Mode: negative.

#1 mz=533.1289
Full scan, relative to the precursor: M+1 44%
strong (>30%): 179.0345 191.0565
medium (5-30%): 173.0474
Likely formula C25H26O13 ([M-H]-, ion C25H25O13-). Likely class: Organooxygen compounds. (p = 0.99). RT = 1.9 min Energy setting: 30.
Peak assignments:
- 179.0345 C9H7O4-
- 191.0565 C7H11O6-

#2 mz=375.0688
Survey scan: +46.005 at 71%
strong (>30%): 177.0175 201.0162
Tentatively Cryptochlorogenic acid, O=C(C=Cc1ccc(O)c(O)c1)OC1C(O)CC(O)(C(=O)O)CC1O or a related isomer (C16H18O9, [M+Na-2H]-). This ion alone may not settle the call. (p = 0.55). RT = 2.3 min Energy setting: 30.
Peak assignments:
- 177.0175 C7H6NaO4- loss of C9H10O5
- 201.0162 C9H6NaO4- loss of C7H10O5

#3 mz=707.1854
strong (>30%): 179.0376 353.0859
Composition C32H35O18-; not identified further. This scan alone may not settle the call. RT = 2.2 min Energy setting: 30.

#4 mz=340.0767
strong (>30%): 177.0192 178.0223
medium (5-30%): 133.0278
Composition C15H15O9-; not identified further. The selected precursor is its M+1 isotope peak. RT = 2.1 min Energy setting: 30.

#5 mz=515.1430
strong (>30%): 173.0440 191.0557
Tentatively O=C(C=Cc1ccc(OC2OC(CO)C(O)C(O)C2O)c(O)c1)OC1CC(O)(C(=O)O)CC(O)C1O or a related isomer (C22H28O14, [M-H]-). (p = 0.51). RT = 1.9 min Energy setting: 30.
Chance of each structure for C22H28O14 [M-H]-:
- O=C(C=Cc1ccc(OC2OC(CO)C(O)C(O)C2O)c(O)c1)OC1CC(O)(C(=O)O)CC(O)C1O: 16%
- 4-O-(4-O-glucopyranosylcaffeoyl)quinic acid, O=C(C=Cc1ccc(OC2OC(CO)C(O)C(O)C2O)c(O)c1)OC1C(O)CC(O)(C(=O)O)CC1O: 6%
- other: 78%
Peak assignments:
- 191.0557 C7H11O6-

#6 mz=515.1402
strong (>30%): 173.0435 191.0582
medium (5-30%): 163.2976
Ion formula probably C22H27O14-. This scan alone may not settle the call. Some main peaks are unassigned, so the spectrum may be mixed. RT = 1.9 min Energy setting: 30.

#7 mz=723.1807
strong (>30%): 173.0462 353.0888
Likely formula C31H34O17 ([M+HCOO]-, ion C32H35O19-). RT = 2.3 min Energy setting: 30.

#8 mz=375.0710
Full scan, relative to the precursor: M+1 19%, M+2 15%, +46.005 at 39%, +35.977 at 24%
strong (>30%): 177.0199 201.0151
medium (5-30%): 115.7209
[M+Na-2H]- of C16H18O9; best candidate, uncertain: Cryptochlorogenic acid, O=C(C=Cc1ccc(O)c(O)c1)OC1C(O)CC(O)(C(=O)O)CC1O. Likely class: Organooxygen compounds. This ion alone may not settle the call. (p = 0.52). RT = 2.3 min Energy setting: 30.
Peak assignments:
- 177.0199 C9H5O4- loss of C7H11NaO5

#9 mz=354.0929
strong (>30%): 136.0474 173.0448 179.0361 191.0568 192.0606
Composition C16H17O9-; not identified further. The selected precursor is its M+1 isotope peak. RT = 2.1 min Energy setting: 30.

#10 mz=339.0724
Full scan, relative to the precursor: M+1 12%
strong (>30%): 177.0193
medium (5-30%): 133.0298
Tentatively Esculin, O=c1ccc2cc(OC3OC(CO)C(O)C(O)C3O)c(O)cc2o1 or a related isomer (C15H16O9, [M-H]-). (p = 0.52). RT = 2.2 min Energy setting: 30.
Chance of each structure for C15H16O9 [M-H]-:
- Esculin, O=c1ccc2cc(OC3OC(CO)C(O)C(O)C3O)c(O)cc2o1: 52%
- Cichoriin, O=c1ccc2cc(O)c(OC3OC(CO)C(O)C(O)C3O)cc2o1: 6%
- Daphnin, O=c1ccc2ccc(OC3OC(CO)C(O)C(O)C3O)c(O)c2o1: 4%
- other: 38%
Peak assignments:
- 133.0298 C8H5O2-
- 177.0193 C9H5O4- loss of C6H10O5

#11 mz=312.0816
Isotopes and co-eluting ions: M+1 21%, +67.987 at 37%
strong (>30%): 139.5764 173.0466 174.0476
Composition C14H15O8-; not identified further. The selected precursor is its M+1 isotope peak. RT = 2.0 min Energy setting: 30.

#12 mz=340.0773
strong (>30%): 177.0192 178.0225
Ion formula probably C15H15O9-. The selected precursor is its M+1 isotope peak. RT = 2.2 min Energy setting: 30.

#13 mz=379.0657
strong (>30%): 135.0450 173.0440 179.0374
Composition C15H16NaO10-; not identified further. This ion alone may not settle the call. RT = 2.1 min Energy setting: 30.

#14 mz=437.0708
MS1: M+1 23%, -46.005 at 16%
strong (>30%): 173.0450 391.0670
Ion formula probably C17H18NaO12-. This ion alone may not settle the call. RT = 2.1 min Energy setting: 30.

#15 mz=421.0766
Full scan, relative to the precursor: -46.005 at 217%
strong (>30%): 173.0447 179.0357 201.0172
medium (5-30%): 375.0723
Ion formula probably C17H18NaO11-. This ion alone may not settle the call. (p = 0.68). RT = 2.2 min Energy setting: 30.
Peak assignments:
- 173.0447 C7H9O5-
- 179.0357 C9H7O4-
- 201.0172 C9H6NaO4-

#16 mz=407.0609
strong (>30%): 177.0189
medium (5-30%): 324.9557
Tentatively Esculin, O=c1ccc2cc(OC3OC(CO)C(O)C(O)C3O)c(O)cc2o1 or a related isomer (C15H16O9, [M-H+HCOONa]-). This ion alone may not settle the call. (p = 0.61). RT = 2.2 min Energy setting: 30.
Peak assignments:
- 177.0189 C9H5O4-

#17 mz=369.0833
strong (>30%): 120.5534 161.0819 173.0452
Composition C16H17O10-; not identified further. This scan alone may not settle the call. RT = 1.8 min Energy setting: 30.

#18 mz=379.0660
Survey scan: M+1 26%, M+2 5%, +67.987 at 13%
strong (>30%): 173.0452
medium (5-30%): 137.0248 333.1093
Likely formula C14H16O8 ([M-H+HCOONa]-, ion C15H16NaO10-). This ion alone may not settle the call. (p = 0.82). RT = 1.9 min Energy setting: 30.
Peak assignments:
- 137.0248 C7H5O3-
- 173.0452 C7H9O5-

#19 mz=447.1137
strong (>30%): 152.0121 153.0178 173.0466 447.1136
Composition C18H23O13-; not identified further. This scan alone may not settle the call. RT = 1.8 min Energy setting: 30.

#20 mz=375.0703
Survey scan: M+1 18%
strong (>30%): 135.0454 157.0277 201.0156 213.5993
Composition C16H16NaO9-; not identified further. Likely class: Cinnamic acids and derivatives. This ion alone may not settle the call. (p = 0.98). RT = 1.8 min Energy setting: 30.
Peak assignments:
- 135.0454 C8H7O2-
- 157.0277 C8H6NaO2-

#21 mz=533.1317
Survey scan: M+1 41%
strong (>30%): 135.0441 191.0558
Likely formula C25H26O13 ([M-H]-, ion C25H25O13-). This scan alone may not settle the call. (p = 0.91). RT = 2.0 min Energy setting: 30.
Chance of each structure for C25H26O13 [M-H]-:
- COc1cc(C(=O)OC2CC(O)(C(=O)O)CC(O)C2OC(=O)C=Cc2ccc(O)c(O)c2)cc(OC)c1O: 7%
- COc1cc(C(=O)OC2CC(O)(C(=O)O)CC(OC(=O)C=Cc3ccc(O)c(O)c3)C2O)cc(OC)c1O: 4%
- other: 89%
Peak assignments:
- 135.0441 C8H7O2-
- 191.0558 C7H11O6-

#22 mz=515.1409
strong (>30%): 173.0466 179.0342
Composition C22H27O14-; not identified further. This scan alone may not settle the call. RT = 2.3 min Energy setting: 30.

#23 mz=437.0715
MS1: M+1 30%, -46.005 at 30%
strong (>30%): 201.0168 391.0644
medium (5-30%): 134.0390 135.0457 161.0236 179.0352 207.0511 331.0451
Ion formula probably C17H18NaO12-. This ion alone may not settle the call. (p = 0.88). RT = 2.3 min Energy setting: 30.
Peak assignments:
- 135.0457 C8H7O2-
- 161.0236 C9H5O3-
- 179.0352 C9H7O4-
- 201.0168 C9H6NaO4-
- 207.0511 C7H11O7-
- 331.0451 C16H11O8- loss of CH7NaO4
- 391.0644 C16H16NaO10- loss of CH2O2

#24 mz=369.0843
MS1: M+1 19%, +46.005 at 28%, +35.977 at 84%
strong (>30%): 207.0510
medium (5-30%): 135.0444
Likely formula C16H18O10 ([M-H]-, ion C16H17O10-). (p = 0.95). RT = 2.1 min Energy setting: 30.
Chance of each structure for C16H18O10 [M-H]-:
- O=C(C=Cc1ccc(O)c(O)c1)OC1CC(O)(C(=O)O)C(O)C(O)C1O: 11%
- O=C(C=Cc1ccc(O)c(O)c1)OC1C(O)C(O)CC(O)(C(=O)O)C1O (in silico): 5%
- other: 84%
Peak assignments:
- 135.0444 C8H7O2-
- 207.0510 C7H11O7- loss of C9H6O3

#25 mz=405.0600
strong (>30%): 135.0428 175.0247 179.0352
Ion formula probably C16H18ClO10-. This ion alone may not settle the call. (p = 0.74). RT = 2.1 min Energy setting: 30.
Peak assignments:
- 175.0247 C6H7O6-
- 179.0352 C9H7O4-

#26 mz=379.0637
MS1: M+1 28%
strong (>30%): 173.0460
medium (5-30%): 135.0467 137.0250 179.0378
Ion formula probably C15H16NaO10-. This ion alone may not settle the call. (p = 0.70). RT = 2.0 min Energy setting: 30.
Peak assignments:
- 137.0250 C7H5O3-
- 173.0460 C7H9O5-

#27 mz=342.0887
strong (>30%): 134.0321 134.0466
Likely 5'-methylthioadenosine, CSCC1OC(n2cnc3c(N)ncnc32)C(O)C1O or a close isomer (C11H15N5O3S, [M+HCOO]-). This scan alone may not settle the call. (p = 0.70). RT = 2.3 min Energy setting: 30.

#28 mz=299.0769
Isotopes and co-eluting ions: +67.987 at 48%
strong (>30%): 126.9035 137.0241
Likely formula C13H16O8 ([M-H]-, ion C13H15O8-). This scan alone may not settle the call. (p = 0.76). RT = 2.3 min Energy setting: 30.
Chance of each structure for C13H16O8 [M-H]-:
- glucosyl salicylate, O=C(OC1OC(CO)C(O)C(O)C1O)c1ccccc1O: 10%
- O=C(O)c1cccc(OC2OC(CO)C(O)C(O)C2O)c1: 3%
- 1-(4-Hydroxybenzoyl)glucose, O=C(OC1OC(CO)C(O)C(O)C1O)c1ccc(O)cc1: 3%
- other: 84%
Peak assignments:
- 137.0241 C7H5O3- loss of C6H10O5

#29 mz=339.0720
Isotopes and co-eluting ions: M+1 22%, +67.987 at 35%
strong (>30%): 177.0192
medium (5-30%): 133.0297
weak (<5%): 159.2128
Tentatively Esculin, O=c1ccc2cc(OC3OC(CO)C(O)C(O)C3O)c(O)cc2o1 or a related isomer (C15H16O9, [M-H]-). Likely class: Coumarins and derivatives. (p = 0.52). RT = 2.0 min Energy setting: 30.
Chance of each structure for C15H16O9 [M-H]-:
- Esculin, O=c1ccc2cc(OC3OC(CO)C(O)C(O)C3O)c(O)cc2o1: 52%
- Cichoriin, O=c1ccc2cc(O)c(OC3OC(CO)C(O)C(O)C3O)cc2o1: 6%
- Daphnin, O=c1ccc2ccc(OC3OC(CO)C(O)C(O)C3O)c(O)c2o1: 4%
- other: 38%
Peak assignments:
- 133.0297 C8H5O2-
- 177.0192 C9H5O4- loss of C6H10O5

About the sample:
Source: Ipomoea batatas
Acquired on: Shimadzu LCMS-9030
Strain: Atacama
Method: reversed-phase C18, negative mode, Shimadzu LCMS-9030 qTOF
Extract: 80% methanol
Material: leaves
Sample metadata: number: 4
Dataset: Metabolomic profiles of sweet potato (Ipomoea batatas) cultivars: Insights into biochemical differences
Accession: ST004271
